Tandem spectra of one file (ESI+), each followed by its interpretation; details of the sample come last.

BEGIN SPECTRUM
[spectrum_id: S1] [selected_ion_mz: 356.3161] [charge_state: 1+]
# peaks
81.0707   286 "C6H9+"; 83.0863   425 "C6H11+"; 86.0970   252 "C5H12N+"; 95.0862   433 "C7H11+"; 97.1018   515 "C7H13+"
109.1018   312 "C8H13+"; 111.1175   312 "C8H15+"; 121.1017   224 "C9H13+"; 135.1168   325 "C10H15+"; 149.1329   255 "C11H17+"
303.3047   223; 310.3106   757 "C20H40NO+ loss of CH2O2"; 321.3149   334; 338.3423   1000
END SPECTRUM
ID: Ion C21H42NO3+, likely [M+H]+ of C21H41NO3; structure open. Estimated probability 0.89. RT 625 s.

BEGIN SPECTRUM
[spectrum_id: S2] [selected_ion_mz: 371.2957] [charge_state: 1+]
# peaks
81.0707   178 "C6H9+"; 95.0862   172 "C7H11+"; 107.0860   136 "C8H11+"; 109.1018   168 "C8H13+"; 121.1016   154 "C9H13+"
135.1171   219 "C10H15+"; 147.1171   157 "C11H15+"; 149.1328   165 "C11H17+"; 161.1328   162 "C12H17+"; 175.1485   134 "C13H19+"
215.1798   187 "C16H23+"; 321.2582   145 "C24H33+ loss of CH6O2"; 339.2686   148 "C24H35O+ loss of CH4O"; 371.2949   1000 "C25H39O2+ (precursor)"
END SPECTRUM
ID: Likely Methyl Deoxycholate, COC(=O)CCC(C)C1CCC2C3CCC4CC(O)CCC4(C)C3CC(O)C12C or a close isomer (C25H42O4, [M+H-2H2O]+). Class: Steroids and steroid derivatives. Estimated probability 0.84. RT 591 s.
Chance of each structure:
- Methyl Deoxycholate, COC(=O)CCC(C)C1CCC2C3CCC4CC(O)CCC4(C)C3CC(O)C12C as [M+H-2H2O]+: 0.27
- COC(=O)CCC(C)C1CCC2C3C(O)CC4CC(O)CCC4(C)C3CCC12C as [M+H-2H2O]+: 0.06
- COC(=O)CCC(C)C1CCC2C3CCC4C=CCCC4(C)C3CC(O)C12C as [M+H-H2O]+: 0.05
- COC(=O)CCC(C)C1CCC2C3CCC4CC(O)CCC4(C)C3C(O)CC12C as [M+H-2H2O]+: 0.05
- CC(CCC(=O)O)C1(C)CCC2C3C(O)CC4CC(O)CCC4(C)C3CCC21C as [M+H-2H2O]+: 0.03
- none of these: 0.54

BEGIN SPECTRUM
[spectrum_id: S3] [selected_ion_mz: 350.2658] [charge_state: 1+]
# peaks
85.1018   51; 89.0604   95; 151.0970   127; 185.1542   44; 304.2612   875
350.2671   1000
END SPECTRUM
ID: Mass differences fit CH2O2 to 304.2612. Small ions: 89.0604 C4H9O2+, 85.1018 C6H13+. Ranked ion formulas (unconfirmed): C16H36N3O5+ (76% of fragment height). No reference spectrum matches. RT 604 s.

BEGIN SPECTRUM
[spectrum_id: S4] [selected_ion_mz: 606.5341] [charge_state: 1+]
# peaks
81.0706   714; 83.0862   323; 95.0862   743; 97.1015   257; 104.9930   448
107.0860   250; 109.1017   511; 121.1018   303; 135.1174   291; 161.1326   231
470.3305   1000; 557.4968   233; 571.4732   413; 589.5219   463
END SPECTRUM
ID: Small ions: 161.1326 C12H17+, 135.1174 C10H15+, 121.1018 C9H13+, 109.1017 C8H13+, 107.0860 C8H11+, 97.1015 C7H13+, 95.0862 C7H11+, 83.0862 C6H11+, 81.0706 C6H9+. Formula: undetermined. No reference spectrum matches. RT 687 s.

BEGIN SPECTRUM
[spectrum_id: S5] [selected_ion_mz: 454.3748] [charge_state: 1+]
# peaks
85.1019   205 "C6H13+"; 89.0604   1000 "C4H9O2+"; 133.0862   545 "C6H13O3+"; 177.1124   185 "C8H17O4+"; 243.2321   68 "C15H31O2+"
283.1753   152 "C12H27O7+"; 437.3471   217 "C23H49O7+ loss of NH3"
END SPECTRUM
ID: [M+NH4]+ of C23H48O7; a weak lead is CCCCCCCCCCCOCCOCCOCCOCCOCCOCCO or something close to it. Class: Organooxygen compounds. Estimated probability 0.66. RT 588 s.
Chance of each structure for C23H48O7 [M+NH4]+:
- CCCCCCCCCCCOCCOCCOCCOCCOCCOCCO: 0.66
- none of these: 0.34

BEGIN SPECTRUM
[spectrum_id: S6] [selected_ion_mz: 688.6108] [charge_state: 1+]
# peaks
81.0706   113 "C6H9+"; 83.0862   101 "C6H11+"; 85.1020   92 "C6H13+"; 95.0861   202 "C7H11+"; 97.1017   95 "C7H13+"
109.1016   101 "C8H13+"; 123.1173   56 "C9H15+"; 239.2372   142 "C16H31O+"; 257.2493   41 "C16H33O2+"; 313.2740   1000 "C19H37O3+"
339.2895   85 "C21H39O3+"
END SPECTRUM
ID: Ion C40H82NO7+, likely [M+NH4]+ of C40H78O7; structure open. Class: Glycerolipids. Estimated probability 0.87. RT 638 s.
Chance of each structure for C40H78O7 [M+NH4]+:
- CCCCCCCCCCCCCCCCCC(=O)OCC(O)COCC(O)COC(=O)CCCCCCCCCCCCCCC (in silico): 0.06
- CCCCCCCCCCCCCCCCCC(=O)OCC(COC(=O)CCCCCCCCCCCCCCC)OCC(O)CO: 0.04
- CCCCCCCCCCCCCCCCCC(=O)OCC(CO)OC(CO)COC(=O)CCCCCCCCCCCCCCC: 0.04
- none of these: 0.86

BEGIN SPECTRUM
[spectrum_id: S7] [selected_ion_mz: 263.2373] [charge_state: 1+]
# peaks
81.0706   435 "C6H9+"; 93.0707   127 "C7H9+"; 95.0863   439 "C7H11+"; 109.1019   268 "C8H13+"; 121.1018   148 "C9H13+"
123.1171   153 "C9H15+"; 133.1015   188 "C10H13+"; 135.1171   118 "C10H15+"; 147.1167   142 "C11H15+"; 149.1327   111 "C11H17+"
161.1326   138 "C12H17+"; 175.1485   137 "C13H19+ loss of C5H12O"; 245.2267   573 "C18H29+ loss of H2O"; 263.2372   1000 "C18H31O+ (precursor)"
END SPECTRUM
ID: A weak lead: FA 18:2, C18H32O2, [M+H-H2O]+. Estimated probability 0.68. RT 619 s.

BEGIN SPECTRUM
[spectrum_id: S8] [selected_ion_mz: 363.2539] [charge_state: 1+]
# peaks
90.9774   232; 99.1176   42 "C7H15+"; 149.0236   1000 "C8H5O3+"; 158.9643   119
END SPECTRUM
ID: [M+H]+ of C22H34O4; a weak lead is Diheptyl phthalate, CCCCCCCOC(=O)c1ccccc1C(=O)OCCCCCCC or something close to it. Class: Benzene and substituted derivatives. Estimated probability 0.56. RT 644 s.
Chance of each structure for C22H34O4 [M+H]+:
- Diheptyl phthalate, CCCCCCCOC(=O)c1ccccc1C(=O)OCCCCCCC: 0.56
- Diisoheptyl phthalate, CC(C)CCCCOC(=O)c1ccccc1C(=O)OCCCCC(C)C: 0.12
- bis(2-ethylpentyl) benzene-1,2-dicarboxylate, CCCC(CC)COC(=O)c1ccccc1C(=O)OCC(CC)CCC: 0.04
- bis(2,4-dimethylpentan-3-yl) benzene-1,2-dicarboxylate, CC(C)C(OC(=O)c1ccccc1C(=O)OC(C(C)C)C(C)C)C(C)C: 0.03
- none of these: 0.25

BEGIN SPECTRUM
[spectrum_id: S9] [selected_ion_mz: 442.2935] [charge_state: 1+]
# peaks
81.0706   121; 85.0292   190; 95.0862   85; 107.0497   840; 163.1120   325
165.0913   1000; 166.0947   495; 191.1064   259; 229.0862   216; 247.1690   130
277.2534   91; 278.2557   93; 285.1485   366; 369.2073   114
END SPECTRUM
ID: Small ions: 107.0497 C7H7O+, 95.0862 C7H11+, 85.0292 C4H5O2+, 81.0706 C6H9+. Formula: undetermined. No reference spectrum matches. RT 633 s.

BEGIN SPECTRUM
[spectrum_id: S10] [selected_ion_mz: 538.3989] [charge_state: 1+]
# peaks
81.0705   51 "C6H9+"; 95.0862   73 "C7H11+"; 109.1017   74 "C8H13+"; 135.1172   90 "C10H15+"; 142.0267   1000 "C2H9NO4P+"
147.1170   124 "C11H15+"; 149.1326   43 "C11H17+"; 161.1328   119 "C12H17+"; 175.1485   66 "C13H19+"; 397.3836   248 "C29H49+"
END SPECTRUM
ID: Likely CCC(CCC(C)C1CCC2C3CC=C4CC(OP(=O)(O)OCCN)CCC4(C)C3CCC12C)C(C)C (C31H56NO4P, [M+H]+). Class: Steroids and steroid derivatives. Estimated probability 0.76. RT 602 s.
Chance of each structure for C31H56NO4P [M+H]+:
- CCC(CCC(C)C1CCC2C3CC=C4CC(OP(=O)(O)OCCN)CCC4(C)C3CCC12C)C(C)C: 0.76
- none of these: 0.24

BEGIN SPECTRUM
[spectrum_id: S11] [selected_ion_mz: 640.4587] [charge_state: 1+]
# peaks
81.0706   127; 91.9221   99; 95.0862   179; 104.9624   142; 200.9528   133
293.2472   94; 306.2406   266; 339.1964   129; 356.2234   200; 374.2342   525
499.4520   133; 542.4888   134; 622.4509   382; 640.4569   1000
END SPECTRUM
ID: Mass differences fit H2O to 622.4509. Ranked ion formulas (unconfirmed): C39H62NO6+ (73% of fragment height). Assuming C39H62NO6+: assigned ions: 622.4509 C39H60NO5+, 499.4520 C34H59O2+, 374.2342 C22H32NO4+, 356.2234 C22H30NO3+, 339.1964 C22H27O3+, 293.2472 C19H33O2+, 95.0862 C7H11+, 81.0706 C6H9+. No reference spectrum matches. RT 724 s.

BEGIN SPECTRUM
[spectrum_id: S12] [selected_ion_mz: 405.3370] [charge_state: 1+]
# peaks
85.1019   573 "C6H13+"; 167.0702   343 "C9H11O3+"; 177.0917   442 "C11H13O2+"; 181.0862   752 "C10H13O3+"; 191.1071   318 "C12H15O2+"
195.1020   579 "C11H15O3+"; 209.1179   530 "C12H17O3+"; 223.1333   417 "C13H19O3+"; 237.1492   338 "C14H21O3+"; 251.1644   331 "C15H23O3+"
265.1802   383 "C16H25O3+"; 279.1950   316 "C17H27O3+"; 307.2258   334; 405.3365   1000 "C26H45O3+ (precursor)"
END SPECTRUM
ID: Best ion formula, uncertain: C26H45O3+. Estimated probability 0.65. RT 667 s.

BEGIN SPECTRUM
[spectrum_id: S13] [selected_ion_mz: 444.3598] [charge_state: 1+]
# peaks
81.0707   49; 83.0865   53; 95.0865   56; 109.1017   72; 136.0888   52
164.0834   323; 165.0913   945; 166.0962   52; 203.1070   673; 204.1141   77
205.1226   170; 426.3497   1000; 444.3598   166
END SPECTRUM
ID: Mass differences fit H2O to 426.3497. Ranked ion formulas (unconfirmed): C27H46N3O2+ (92% of fragment height). Top candidate: [M+H]+ of C27H45N3O2. Assuming C27H46N3O2+: assigned ions: 426.3497 C27H44N3O+, 205.1226 C13H17O2+, 204.1141 C11H14N3O+, 203.1070 C13H15O2+, 165.0913 C10H13O2+, 109.1017 C8H13+, 95.0865 C7H11+, 83.0865 C6H11+, 81.0707 C6H9+. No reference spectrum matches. RT 648 s.

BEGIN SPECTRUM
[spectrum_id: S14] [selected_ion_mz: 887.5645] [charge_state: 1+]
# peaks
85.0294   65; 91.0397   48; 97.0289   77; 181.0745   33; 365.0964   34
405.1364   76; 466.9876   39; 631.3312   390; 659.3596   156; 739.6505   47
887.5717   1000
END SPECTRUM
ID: Small ions: 97.0289 C5H5O2+, 91.0397 C3H7O3+, 85.0294 C4H5O2+. Formula: undetermined. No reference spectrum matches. RT 710 s.

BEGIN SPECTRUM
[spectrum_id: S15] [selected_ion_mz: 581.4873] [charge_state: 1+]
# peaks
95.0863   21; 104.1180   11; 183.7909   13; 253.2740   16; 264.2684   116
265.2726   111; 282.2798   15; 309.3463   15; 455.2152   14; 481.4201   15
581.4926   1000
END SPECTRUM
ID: Small ions: 104.1180 C4H14N3+, 95.0863 C7H11+. Formula: undetermined. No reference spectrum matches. RT 678 s.

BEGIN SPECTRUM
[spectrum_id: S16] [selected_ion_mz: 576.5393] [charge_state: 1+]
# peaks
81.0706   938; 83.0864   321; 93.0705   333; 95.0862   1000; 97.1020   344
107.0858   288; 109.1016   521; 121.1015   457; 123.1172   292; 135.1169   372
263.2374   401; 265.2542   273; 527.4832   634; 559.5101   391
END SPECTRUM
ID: Small ions: 135.1169 C10H15+, 123.1172 C9H15+, 121.1015 C9H13+, 109.1016 C8H13+, 107.0858 C8H11+, 97.1020 C7H13+, 95.0862 C7H11+, 93.0705 C7H9+, 83.0864 C6H11+, 81.0706 C6H9+. Formula: undetermined. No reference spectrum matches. RT 679 s.

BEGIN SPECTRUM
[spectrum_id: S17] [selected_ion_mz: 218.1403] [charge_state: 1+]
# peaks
95.0609   149 "C5H7N2+"; 97.0767   150 "C5H9N2+"; 109.0766   186 "C6H9N2+"; 122.0716   196 "C6H8N3+ loss of C5H8N2"; 134.0716   141 "C7H8N3+ loss of C4H8N2"
136.0873   292 "C7H10N3+ loss of C4H6N2"; 150.1028   137 "C8H12N3+ loss of C3H4N2"; 160.0872   155 "C9H10N3+ loss of C2H6N2"; 175.0979   207 "C9H11N4+ loss of C2H5N"; 176.0924   140
176.1180   137 "C10H14N3+ loss of CH2N2"; 177.1136   424; 201.1140   292 "C11H13N4+ loss of NH3"; 218.1403   1000 "C11H16N5+ (precursor)"
END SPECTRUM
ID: Best ion formula, uncertain: C11H16N5+. The call may need more than this one scan. Estimated probability 0.83. RT 661 s.

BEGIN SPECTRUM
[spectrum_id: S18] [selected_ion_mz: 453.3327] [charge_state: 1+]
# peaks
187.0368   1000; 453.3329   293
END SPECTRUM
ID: Ranked ion formulas (unconfirmed): C23H50O6P+ (70% of fragment height). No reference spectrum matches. RT 713 s.

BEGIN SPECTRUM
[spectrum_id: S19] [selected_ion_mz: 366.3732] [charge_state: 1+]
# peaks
81.0706   330 "C6H9+"; 83.0863   517 "C6H11+"; 85.1019   237 "C6H13+"; 95.0862   412 "C7H11+"; 97.1018   472 "C7H13+"
107.0860   224 "C8H11+"; 109.1018   255 "C8H13+"; 111.1174   299 "C8H15+"; 121.1014   291 "C9H13+"; 128.1075   177 "C7H14NO+"
135.1172   262 "C10H15+"; 331.3364   331 "C24H43+ loss of H2O + NH3"; 349.3473   479 "C24H45O+ loss of NH3"; 366.3735   1000 "C24H48NO+ (precursor)"
END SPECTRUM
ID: Ion C24H48NO+, likely [M+H]+ of C24H47NO; structure open. Class: Fatty Acyls. Estimated probability 0.92. RT 707 s.

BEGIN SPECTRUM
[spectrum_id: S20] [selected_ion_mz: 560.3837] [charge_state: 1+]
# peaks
78.9594   51; 81.0708   75 "C6H9+"; 95.0862   64 "C7H11+"; 120.9666   885; 164.0085   1000 "C2H8NNaO4P+"
174.0584   57; 309.3525   67 "C22H45+"; 466.4830   64; 560.3772   106
END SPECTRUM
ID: Likely CCC(CCC(C)C1CCC2C3CC=C4CC(OP(=O)(O)OCCN)CCC4(C)C3CCC12C)C(C)C (C31H56NO4P, [M+Na]+). Class: Steroids and steroid derivatives. Another ion of the same compound would help confirm this. Estimated probability 0.71. RT 598 s.

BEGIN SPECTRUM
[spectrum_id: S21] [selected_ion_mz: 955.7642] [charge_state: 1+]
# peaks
81.0708   47 "C6H9+"; 83.0862   23 "C6H11+"; 91.9243   52; 95.0866   62 "C7H11+"; 97.1019   29 "C7H13+"
107.0861   22 "C8H11+"; 109.1021   34 "C8H13+"; 135.1172   28 "C10H15+"; 321.2404   108 "C18H34NaO3+"; 337.2774   26
446.3677   24; 657.5065   412 "C39H70NaO6+"; 758.7115   22; 955.7590   1000 "C57H104NaO9+ (precursor)"
END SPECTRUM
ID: Best ion formula, uncertain: C57H104NaO9+. RT 638 s.

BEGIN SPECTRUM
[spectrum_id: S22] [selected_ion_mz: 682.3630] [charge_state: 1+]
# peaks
81.0706   109 "C6H9+"; 83.0498   125 "C5H7O+"; 147.1171   124 "C11H15+"; 264.2688   356 "C18H34N+"; 265.2532   106 "C18H33O+"
282.2798   692 "C18H36NO+"; 300.2903   223; 337.0240   358; 393.0888   221 "C24H13N2O4+"; 469.1171   124 "C25H17N4O6+"
525.1787   384 "C29H25N4O6+"; 581.2441   1000; 637.3069   836 "C37H41N4O6+ loss of C2H7N"; 664.6245   526
END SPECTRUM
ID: Best ion formula, uncertain: C39H48N5O6+. A better scan would help confirm this. Estimated probability 0.74. RT 627 s.

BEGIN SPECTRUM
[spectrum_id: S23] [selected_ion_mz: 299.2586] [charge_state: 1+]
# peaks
81.0706   778 "C6H9+"; 83.0862   548 "C6H11+"; 95.0862   464 "C7H11+"; 97.1017   467 "C7H13+"; 107.0863   260 "C8H11+"
109.1016   356 "C8H13+"; 111.1177   275 "C8H15+"; 123.1174   411 "C9H15+"; 141.1278   782 "C9H17O+"; 147.1171   207 "C11H15+"
184.8893   1000; 245.2267   389 "C18H29+ loss of 3 H2O"; 263.2376   309 "C18H31O+ loss of 2 H2O"; 299.2577   442 "C18H35O3+ (precursor)"
END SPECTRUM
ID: Ion C18H35O3+, likely [M+H]+ of C18H34O3; structure open. Estimated probability 0.79. RT 635 s.
Chance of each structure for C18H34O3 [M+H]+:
- FA 18:1+1O, CCCCCCCCC1OC1CCCCCCCC(=O)O: 0.30
- 10-Oxooctadecanoic acid, CCCCCCCCC(=O)CCCCCCCCC(=O)O: 0.05
- 12-Oxooctadecanoic acid, CCCCCCC(=O)CCCCCCCCCCC(=O)O: 0.04
- none of these: 0.61

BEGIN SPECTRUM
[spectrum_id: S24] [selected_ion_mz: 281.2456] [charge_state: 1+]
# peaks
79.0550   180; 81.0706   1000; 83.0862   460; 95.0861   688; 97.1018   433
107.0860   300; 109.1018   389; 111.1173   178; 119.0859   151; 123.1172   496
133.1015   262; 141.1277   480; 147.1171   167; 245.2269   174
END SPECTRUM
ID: Small ions: 81.0706 C6H9+, 79.0550 C6H7+. Ranked ion formulas (unconfirmed): C16H34NaO2+ (93% of fragment height). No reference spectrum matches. RT 606 s.

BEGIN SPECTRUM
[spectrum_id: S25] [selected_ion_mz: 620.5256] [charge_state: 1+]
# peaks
81.0706   912 "C6H9+"; 93.0704   458 "C7H9+"; 95.0862   1000 "C7H11+"; 97.1016   374 "C7H13+"; 107.0862   412 "C8H11+"
109.1016   605 "C8H13+"; 119.0860   384 "C9H11+"; 121.1017   511 "C9H13+"; 125.0962   307 "C8H13O+"; 133.1012   326 "C10H13+"
135.1171   334 "C10H15+"; 403.3580   381 "C27H47O2+"; 571.4706   336; 585.4880   563 "C38H65O4+ loss of H2O + NH3"
END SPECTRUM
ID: Best ion formula, uncertain: C38H70NO5+. RT 720 s.

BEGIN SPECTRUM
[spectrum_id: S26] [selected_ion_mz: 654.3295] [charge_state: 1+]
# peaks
83.0499   90 "C5H7O+"; 147.1172   132 "C11H15+"; 239.0467   46 "C11H12O4P+"; 337.0243   354 "C11H15O8P2+"; 393.0858   172 "C15H23O8P2+"
469.1190   157 "C21H27O8P2+"; 525.1808   479 "C25H35O8P2+"; 581.2438   1000 "C29H43O8P2+ loss of C4H11N"; 637.3060   854 "C33H51O8P2+ loss of NH3"
END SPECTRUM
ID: [M+NH4]+ of C33H50O8P2; best candidate, uncertain: CC(C)(C)c1ccc(OP2(=O)OCC3(CO2)COP(=O)(Oc2ccc(C(C)(C)C)cc2C(C)(C)C)OC3)c(C(C)(C)C)c1. Class: Organic phosphoric acids and derivatives. Estimated probability 0.66. RT 628 s.
Chance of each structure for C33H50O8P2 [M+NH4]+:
- CC(C)(C)c1ccc(OP2(=O)OCC3(CO2)COP(=O)(Oc2ccc(C(C)(C)C)cc2C(C)(C)C)OC3)c(C(C)(C)C)c1: 0.66
- none of these: 0.34

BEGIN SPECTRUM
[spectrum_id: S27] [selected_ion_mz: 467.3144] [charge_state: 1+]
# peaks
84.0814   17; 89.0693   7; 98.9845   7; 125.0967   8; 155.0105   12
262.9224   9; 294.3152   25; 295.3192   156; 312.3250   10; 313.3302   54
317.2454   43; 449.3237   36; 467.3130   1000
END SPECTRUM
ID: Small ions: 125.0967 C8H13O+, 84.0814 C5H10N+. Formula: undetermined. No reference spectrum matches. RT 596 s.

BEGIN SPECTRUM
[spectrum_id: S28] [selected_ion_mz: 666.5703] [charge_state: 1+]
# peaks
81.0705   413 "C6H9+"; 83.0863   115 "C6H11+"; 90.9773   482; 93.0705   123 "C7H9+"; 95.0863   360 "C7H11+"
107.0860   138 "C8H11+"; 109.1017   280 "C8H13+"; 121.1016   190 "C9H13+"; 133.1017   117 "C10H13+"; 135.1173   167 "C10H15+"
158.9641   592; 226.9519   1000; 525.4668   286; 557.4922   167 "C37H65O3+"
END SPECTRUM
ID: Best ion formula, uncertain: C40H76NO6+. Estimated probability 0.69. RT 715 s.

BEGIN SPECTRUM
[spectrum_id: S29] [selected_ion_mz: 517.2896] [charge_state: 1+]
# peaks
79.0813   32; 151.0394   36 "C8H7O3+"; 176.9926   568 "C3H7NaO5P+"; 195.0028   168 "C3H9NaO6P+"; 219.0625   52
251.0293   329 "C6H13NaO7P+"; 321.2775   46 "C19H38NaO2+"; 420.9613   36; 425.2433   153 "C21H39NaO5P+ loss of C3H8O3"; 443.2495   46
499.3401   165; 517.2892   1000 "C24H47NaO8P+ (precursor)"
END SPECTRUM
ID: A weak lead: LPG O-18:2, C24H47O8P, [M+Na]+. Estimated probability 0.65. RT 599 s.

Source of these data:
Source: Mus musculus
Acquired on: Q Exactive
Extract: methanol-water (4:1)
Time: day 96
Treatment: normal chow diet (control)
Health: healthy
Material: feces
Method: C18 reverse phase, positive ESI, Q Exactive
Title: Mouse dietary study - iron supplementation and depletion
Tags: Dietary study, iron, metals
